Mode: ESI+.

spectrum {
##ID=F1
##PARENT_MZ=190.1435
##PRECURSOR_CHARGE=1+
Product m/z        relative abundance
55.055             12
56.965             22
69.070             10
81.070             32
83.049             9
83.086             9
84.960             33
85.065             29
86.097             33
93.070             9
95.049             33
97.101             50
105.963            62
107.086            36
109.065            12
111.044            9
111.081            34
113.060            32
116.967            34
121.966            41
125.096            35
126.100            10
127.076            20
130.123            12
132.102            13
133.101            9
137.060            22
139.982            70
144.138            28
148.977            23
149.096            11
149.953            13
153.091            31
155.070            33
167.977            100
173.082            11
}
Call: Ion formula C9H20NO3+; adduct and structure open. A better scan would help confirm this. RT 0.7 min.

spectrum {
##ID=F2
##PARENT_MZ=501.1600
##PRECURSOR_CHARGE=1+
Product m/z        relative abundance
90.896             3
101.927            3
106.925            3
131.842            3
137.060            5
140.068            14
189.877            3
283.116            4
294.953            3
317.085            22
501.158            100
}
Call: C20H30NaO13+; most likely C20H30O13 as [M+Na]+. No structure assigned. A better scan would help confirm this. RT 0.7 min.
Peak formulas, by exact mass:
  137.060 C8H9O2+
  283.116 C12H20NaO6+
  294.953 C5H4NaO13+
  317.085 C11H18NaO9+
  501.158 C20H30NaO13+ (precursor)

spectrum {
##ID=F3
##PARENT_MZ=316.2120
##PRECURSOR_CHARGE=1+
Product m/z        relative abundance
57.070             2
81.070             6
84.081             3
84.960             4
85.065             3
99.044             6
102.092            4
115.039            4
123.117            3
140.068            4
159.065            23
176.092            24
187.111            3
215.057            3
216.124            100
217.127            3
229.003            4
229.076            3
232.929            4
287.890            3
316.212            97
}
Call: [M+H]+ of C16H29NO5; best candidate, uncertain: COC(=O)CCC(=O)OCCN1C(C)(C)CC(O)CC1(C)C. RT 0.7 min.
Chance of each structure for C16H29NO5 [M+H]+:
  64% COC(=O)CCC(=O)OCCN1C(C)(C)CC(O)CC1(C)C
  6% C=C(CC(=O)OC)OOCCN1C(C)(C)CC(O)CC1(C)C
  3% COC(=O)CCC(=O)OCCN1C(C)(C)CCC(O)C1(C)C
  27% other
Peak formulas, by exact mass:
  81.070 C6H9+
  99.044 C5H7O2+
  102.092 C5H12NO+
  159.065 C7H11O4+
  176.092 C7H14NO4+
  216.124 C10H18NO4+
  316.212 C16H30NO5+ (precursor)

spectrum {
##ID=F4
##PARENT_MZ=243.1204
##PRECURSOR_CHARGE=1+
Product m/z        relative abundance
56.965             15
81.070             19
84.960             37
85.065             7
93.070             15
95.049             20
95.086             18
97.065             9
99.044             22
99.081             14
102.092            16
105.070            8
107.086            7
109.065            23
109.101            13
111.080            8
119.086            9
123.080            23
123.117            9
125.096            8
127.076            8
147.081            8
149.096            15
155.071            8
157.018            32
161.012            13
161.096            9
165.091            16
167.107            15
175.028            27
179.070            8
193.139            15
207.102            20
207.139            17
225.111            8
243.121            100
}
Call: Tentative composition C10H20NaO5+. This ion alone may not settle the call. RT 0.7 min.
Peak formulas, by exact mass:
  81.070 C6H9+
  85.065 C5H9O+
  93.070 C7H9+
  95.049 C6H7O+
  95.086 C7H11+
  97.065 C6H9O+
  99.044 C5H7O2+
  99.081 C6H11O+
  105.070 C8H9+
  107.086 C8H11+
  109.065 C7H9O+
  109.101 C8H13+
  111.080 C7H11O+
  119.086 C9H11+
  123.117 C9H15+
  127.076 C7H11O2+
  147.081 C10H11O+ (H9NaO4 lost)
  149.096 C10H13O+ (H7NaO4 lost)
  155.071 C8H11O3+ (C2H9NaO2 lost)
  165.091 C10H13O2+ (H7NaO3 lost)
  167.107 C10H15O2+ (H5NaO3 lost)
  243.121 C10H20NaO5+ (precursor)

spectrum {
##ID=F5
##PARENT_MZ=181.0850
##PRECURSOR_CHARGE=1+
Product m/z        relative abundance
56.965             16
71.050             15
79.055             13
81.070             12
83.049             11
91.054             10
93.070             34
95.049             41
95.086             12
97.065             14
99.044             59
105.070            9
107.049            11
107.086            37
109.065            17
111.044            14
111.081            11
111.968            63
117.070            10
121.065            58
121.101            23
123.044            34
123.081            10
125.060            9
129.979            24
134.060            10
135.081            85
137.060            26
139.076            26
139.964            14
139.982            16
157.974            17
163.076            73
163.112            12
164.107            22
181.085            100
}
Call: C10H13O3+; most likely C10H12O3 as [M+H]+. No structure assigned. RT 0.7 min.
Peak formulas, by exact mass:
  71.050 C4H7O+
  79.055 C6H7+
  81.070 C6H9+
  83.049 C5H7O+ (C5H6O2 lost)
  91.054 C7H7+ (C3H6O3 lost)
  93.070 C7H9+ (C3H4O3 lost)
  95.049 C6H7O+ (C4H6O2 lost)
  95.086 C7H11+ (C3H2O3 lost)
  97.065 C6H9O+ (C4H4O2 lost)
  99.044 C5H7O2+ (C5H6O lost)
  105.070 C8H9+ (C2H4O3 lost)
  107.049 C7H7O+ (C3H6O2 lost)
  107.086 C8H11+ (C2H2O3 lost)
  109.065 C7H9O+ (C3H4O2 lost)
  111.044 C6H7O2+ (C4H6O lost)
  111.081 C7H11O+ (C3H2O2 lost)
  117.070 C9H9+ (CH2O2 + H2O lost)
  121.065 C8H9O+ (C2H4O2 lost)
  123.044 C7H7O2+ (C3H6O lost)
  125.060 C7H9O2+ (C3H4O lost)
  137.060 C8H9O2+ (C2H4O lost)
  139.076 C8H11O2+ (C2H2O lost)
  163.076 C10H11O2+ (H2O lost)
  181.085 C10H13O3+ (precursor)

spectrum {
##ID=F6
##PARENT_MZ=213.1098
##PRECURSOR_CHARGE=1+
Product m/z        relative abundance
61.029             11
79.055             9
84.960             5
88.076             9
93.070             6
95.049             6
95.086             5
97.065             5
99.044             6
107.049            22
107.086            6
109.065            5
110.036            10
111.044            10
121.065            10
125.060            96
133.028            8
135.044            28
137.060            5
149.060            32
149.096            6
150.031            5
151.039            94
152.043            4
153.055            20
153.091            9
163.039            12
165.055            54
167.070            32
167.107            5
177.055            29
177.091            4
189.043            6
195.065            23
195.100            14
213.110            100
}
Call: Tentative composition C9H18NaO4+. The call may need more than this one scan. Much of the strong signal is not assigned to this ion. RT 0.7 min.

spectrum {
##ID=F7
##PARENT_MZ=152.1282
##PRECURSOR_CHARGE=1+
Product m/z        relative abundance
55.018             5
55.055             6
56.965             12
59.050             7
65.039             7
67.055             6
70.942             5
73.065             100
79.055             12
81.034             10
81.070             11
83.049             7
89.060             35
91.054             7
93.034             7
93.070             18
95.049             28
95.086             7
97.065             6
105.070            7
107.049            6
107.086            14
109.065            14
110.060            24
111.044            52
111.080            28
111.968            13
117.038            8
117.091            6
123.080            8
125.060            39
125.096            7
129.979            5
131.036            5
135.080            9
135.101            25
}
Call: [M+NH4]+ of C6H14O3; best candidate, uncertain: 2-(2-Ethoxyethoxy)ethanol, CCOCCOCCO. Much of the strong signal is not assigned to this ion. RT 0.7 min.

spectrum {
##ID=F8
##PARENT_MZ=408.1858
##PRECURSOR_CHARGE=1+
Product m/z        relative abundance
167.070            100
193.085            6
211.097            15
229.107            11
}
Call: [M+NH4]+ of C17H26O10; a weak lead is COc1cc(CC(O)CO)cc(OC)c1OC1OC(CO)C(O)C(O)C1O or something close to it. RT 0.7 min.
Chance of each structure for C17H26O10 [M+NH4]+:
  53% COc1cc(CC(O)CO)cc(OC)c1OC1OC(CO)C(O)C(O)C1O
  10% Todatriol glucoside, COc1cc(CC(O)COC2OC(CO)C(O)C(O)C2O)cc(O)c1OC
  6% COc1cc(CC(O)COC2OC(CO)C(O)C(O)C2O)cc(OC)c1O
  31% other
Peak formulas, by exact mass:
  167.070 C9H11O3+
  193.085 C11H13O3+
  211.097 C11H15O4+
  229.107 C11H17O5+

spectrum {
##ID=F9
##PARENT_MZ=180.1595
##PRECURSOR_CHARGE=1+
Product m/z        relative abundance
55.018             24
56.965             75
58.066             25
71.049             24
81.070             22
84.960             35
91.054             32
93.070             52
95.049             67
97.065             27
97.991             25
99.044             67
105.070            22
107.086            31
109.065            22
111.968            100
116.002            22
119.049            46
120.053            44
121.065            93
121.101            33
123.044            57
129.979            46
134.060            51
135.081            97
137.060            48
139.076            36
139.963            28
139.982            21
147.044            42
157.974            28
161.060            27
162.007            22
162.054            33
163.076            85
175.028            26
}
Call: Tentative composition C8H22NO3+. This ion alone may not settle the call. Much of the strong signal is not assigned to this ion. RT 0.7 min.

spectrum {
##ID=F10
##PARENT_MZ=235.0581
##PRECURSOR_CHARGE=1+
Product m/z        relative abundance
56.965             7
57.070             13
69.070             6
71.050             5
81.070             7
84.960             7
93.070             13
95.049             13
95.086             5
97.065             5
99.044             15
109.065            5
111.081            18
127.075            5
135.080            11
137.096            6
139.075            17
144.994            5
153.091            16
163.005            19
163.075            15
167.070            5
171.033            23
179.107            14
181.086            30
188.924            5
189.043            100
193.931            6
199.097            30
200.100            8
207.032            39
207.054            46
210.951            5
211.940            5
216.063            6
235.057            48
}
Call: Tentative composition C10H12NaO5+. A better scan would help confirm this. Much of the strong signal is not assigned to this ion. RT 0.8 min.

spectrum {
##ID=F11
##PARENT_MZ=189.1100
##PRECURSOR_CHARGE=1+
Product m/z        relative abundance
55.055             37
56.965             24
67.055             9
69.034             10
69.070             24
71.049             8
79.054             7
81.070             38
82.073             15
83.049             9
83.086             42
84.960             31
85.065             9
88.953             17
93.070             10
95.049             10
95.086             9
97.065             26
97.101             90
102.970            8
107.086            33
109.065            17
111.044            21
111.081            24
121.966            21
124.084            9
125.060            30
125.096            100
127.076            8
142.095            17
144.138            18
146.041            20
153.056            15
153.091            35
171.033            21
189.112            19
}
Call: C9H17O4+; most likely C9H16O4 as [M+H]+. No structure assigned. RT 0.8 min.
Peak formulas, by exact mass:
  55.055 C4H7+
  67.055 C5H7+
  69.034 C4H5O+
  69.070 C5H9+
  71.049 C4H7O+
  79.054 C6H7+
  81.070 C6H9+
  83.049 C5H7O+
  83.086 C6H11+
  85.065 C5H9O+
  93.070 C7H9+ (C2H8O4 lost)
  95.049 C6H7O+ (C3H10O3 lost)
  95.086 C7H11+ (C2H6O4 lost)
  97.065 C6H9O+ (C3H8O3 lost)
  97.101 C7H13+ (C2H4O4 lost)
  107.086 C8H11+ (CH6O4 lost)
  109.065 C7H9O+ (C2H8O3 lost)
  111.044 C6H7O2+ (C3H10O2 lost)
  111.081 C7H11O+ (C2H6O3 lost)
  125.060 C7H9O2+ (C2H8O2 lost)
  127.076 C7H11O2+ (C2H6O2 lost)
  153.091 C9H13O2+ (2 H2O lost)
  189.112 C9H17O4+ (precursor)

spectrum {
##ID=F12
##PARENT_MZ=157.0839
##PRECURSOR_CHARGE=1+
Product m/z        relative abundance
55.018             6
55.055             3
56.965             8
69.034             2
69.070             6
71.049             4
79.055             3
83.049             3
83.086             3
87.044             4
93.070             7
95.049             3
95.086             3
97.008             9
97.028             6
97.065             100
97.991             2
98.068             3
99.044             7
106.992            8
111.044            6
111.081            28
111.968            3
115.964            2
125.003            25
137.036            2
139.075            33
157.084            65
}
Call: Tentative composition C6H14NaO3+. A better scan would help confirm this. RT 0.8 min.
Peak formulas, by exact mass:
  55.018 C3H3O+
  69.070 C5H9+ (CH5NaO3 lost)
  97.065 C6H9O+ (H5NaO2 lost)
  157.084 C6H14NaO3+ (precursor)

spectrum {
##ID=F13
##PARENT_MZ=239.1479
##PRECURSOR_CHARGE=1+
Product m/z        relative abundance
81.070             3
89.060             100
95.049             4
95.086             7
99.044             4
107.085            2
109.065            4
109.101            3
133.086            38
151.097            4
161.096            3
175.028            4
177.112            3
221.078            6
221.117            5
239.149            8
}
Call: Likely pentaethylene glycol, OCCOCCOCCOCCOCCO (C10H22O6, [M+H]+). Likely class: Organooxygen compounds. RT 0.8 min.
Chance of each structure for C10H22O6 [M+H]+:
  86% pentaethylene glycol, OCCOCCOCCOCCOCCO
  14% other
Peak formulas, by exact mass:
  89.060 C4H9O2+
  95.049 C6H7O+
  95.086 C7H11+
  109.065 C7H9O+
  239.149 C10H23O6+ (precursor)

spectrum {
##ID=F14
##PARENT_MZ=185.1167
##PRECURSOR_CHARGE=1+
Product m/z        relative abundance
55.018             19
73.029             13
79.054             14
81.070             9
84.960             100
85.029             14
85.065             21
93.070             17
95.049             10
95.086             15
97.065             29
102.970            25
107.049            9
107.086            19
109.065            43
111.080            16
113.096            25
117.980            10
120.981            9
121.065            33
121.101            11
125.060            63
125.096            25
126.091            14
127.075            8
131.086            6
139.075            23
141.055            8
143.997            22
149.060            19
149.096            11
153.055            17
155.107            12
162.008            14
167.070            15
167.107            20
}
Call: C10H17O3+; most likely C10H16O3 as [M+H]+. No structure assigned. RT 0.8 min.
Peak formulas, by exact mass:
  55.018 C3H3O+
  73.029 C3H5O2+
  79.054 C6H7+
  81.070 C6H9+
  85.029 C4H5O2+
  85.065 C5H9O+
  93.070 C7H9+ (C3H8O3 lost)
  95.049 C6H7O+ (C4H10O2 lost)
  95.086 C7H11+ (C3H6O3 lost)
  97.065 C6H9O+ (C4H8O2 lost)
  107.049 C7H7O+ (C3H10O2 lost)
  107.086 C8H11+ (C2H6O3 lost)
  109.065 C7H9O+ (C3H8O2 lost)
  111.080 C7H11O+ (C3H6O2 lost)
  113.096 C7H13O+ (C3H4O2 lost)
  121.065 C8H9O+ (C2H8O2 lost)
  125.060 C7H9O2+ (C3H8O lost)
  127.075 C7H11O2+ (C3H6O lost)
  131.086 C10H11+ (3 H2O lost)
  139.075 C8H11O2+ (C2H6O lost)
  141.055 C7H9O3+ (C3H8 lost)
  149.096 C10H13O+ (2 H2O lost)
  155.107 C9H15O2+ (CH2O lost)
  167.107 C10H15O2+ (H2O lost)

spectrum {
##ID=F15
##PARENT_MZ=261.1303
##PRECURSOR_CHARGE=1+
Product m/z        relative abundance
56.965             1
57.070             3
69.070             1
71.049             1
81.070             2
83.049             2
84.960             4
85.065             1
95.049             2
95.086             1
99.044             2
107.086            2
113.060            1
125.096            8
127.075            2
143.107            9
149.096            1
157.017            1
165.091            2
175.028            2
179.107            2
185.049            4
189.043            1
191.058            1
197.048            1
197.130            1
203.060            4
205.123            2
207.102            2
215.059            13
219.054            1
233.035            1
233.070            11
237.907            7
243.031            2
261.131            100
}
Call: Tentative composition C10H22NaO6+. This ion alone may not settle the call. RT 0.8 min.

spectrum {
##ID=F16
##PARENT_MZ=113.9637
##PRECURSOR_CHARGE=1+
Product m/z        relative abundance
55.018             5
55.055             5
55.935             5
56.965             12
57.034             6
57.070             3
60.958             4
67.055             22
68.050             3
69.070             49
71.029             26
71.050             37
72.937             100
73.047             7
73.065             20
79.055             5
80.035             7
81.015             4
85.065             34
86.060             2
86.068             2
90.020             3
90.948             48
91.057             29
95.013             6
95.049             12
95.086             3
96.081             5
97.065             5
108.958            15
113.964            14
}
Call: Likely iron adduct ion: FeC2H4NO+. A better scan would help confirm this. RT 0.8 min.

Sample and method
Species: Homo sapiens
Acquired on: Q Exactive
Clinical group: healthy
Method: C18 positive ESI, Q Exactive
Material: arm skin
Extract: ethanol-water (9:1)
Dataset: Amerindians UrbanizationGradient
